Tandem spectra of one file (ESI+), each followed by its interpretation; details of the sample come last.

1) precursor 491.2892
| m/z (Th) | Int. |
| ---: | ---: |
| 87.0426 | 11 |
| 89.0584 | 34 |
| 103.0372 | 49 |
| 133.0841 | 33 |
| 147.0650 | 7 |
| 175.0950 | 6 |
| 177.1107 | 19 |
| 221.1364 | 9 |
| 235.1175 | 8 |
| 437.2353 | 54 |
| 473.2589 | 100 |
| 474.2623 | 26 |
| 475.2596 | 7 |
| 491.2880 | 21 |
Tentative composition C28H44O5P+. This spectrum alone may not be enough to confirm it. Some main peaks are unassigned, so the spectrum may be mixed. Observed at 165 s.

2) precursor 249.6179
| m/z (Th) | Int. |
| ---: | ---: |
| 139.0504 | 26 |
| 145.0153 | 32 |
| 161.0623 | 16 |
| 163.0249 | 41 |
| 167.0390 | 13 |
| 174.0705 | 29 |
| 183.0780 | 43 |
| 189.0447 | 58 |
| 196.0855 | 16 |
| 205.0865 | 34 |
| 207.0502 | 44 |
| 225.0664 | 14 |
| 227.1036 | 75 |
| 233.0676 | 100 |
No confident match or formula. Observed at 164 s.

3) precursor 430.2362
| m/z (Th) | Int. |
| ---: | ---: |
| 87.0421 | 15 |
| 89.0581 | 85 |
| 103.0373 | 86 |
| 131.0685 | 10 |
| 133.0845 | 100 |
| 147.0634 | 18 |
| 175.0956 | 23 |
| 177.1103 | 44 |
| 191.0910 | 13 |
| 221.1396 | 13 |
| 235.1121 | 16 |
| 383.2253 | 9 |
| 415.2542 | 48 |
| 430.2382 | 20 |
Small ions: 103.0373 C4H7O3+, 89.0581 C4H9O2+, 87.0421 C4H7O2+. Tentative formulas, best first: C20H36N3O5S+, score 0.31. Observed at 160 s.

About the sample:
Species: Homo sapiens
Mass spectrometer: maXis
Preparation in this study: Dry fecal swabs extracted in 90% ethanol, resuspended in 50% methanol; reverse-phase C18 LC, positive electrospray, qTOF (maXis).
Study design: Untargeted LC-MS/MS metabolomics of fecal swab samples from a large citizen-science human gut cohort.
Material: feces
Clinical group: unhealthy (not otherwise specified)
Extract: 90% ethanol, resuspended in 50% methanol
Title: AmericanGut3K dataset
Tags: Fecal
